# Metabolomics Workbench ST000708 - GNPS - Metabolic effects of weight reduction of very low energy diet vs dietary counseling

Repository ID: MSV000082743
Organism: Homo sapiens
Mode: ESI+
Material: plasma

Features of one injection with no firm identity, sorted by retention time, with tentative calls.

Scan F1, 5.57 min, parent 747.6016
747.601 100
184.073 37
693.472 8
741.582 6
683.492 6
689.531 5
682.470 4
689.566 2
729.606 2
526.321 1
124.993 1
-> Likely formula C41H83N2O7P ([M+H]+, ion C41H84N2O7P+). Confidence 0.73.
Assigned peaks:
747.601 = precursor
184.073 = C5H15NO4P+

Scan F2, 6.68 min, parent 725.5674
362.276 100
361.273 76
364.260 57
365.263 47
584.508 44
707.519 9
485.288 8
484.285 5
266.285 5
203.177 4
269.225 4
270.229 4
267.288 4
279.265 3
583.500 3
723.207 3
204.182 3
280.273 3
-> Tentative formulas, best first: C41H77N2O8+ (score 0.24, explains 77%). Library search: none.

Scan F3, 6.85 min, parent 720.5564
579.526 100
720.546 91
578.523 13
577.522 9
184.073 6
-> Tentative formulas, best first: C39H79NO8P+ (score 0.44, explains 94%). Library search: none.
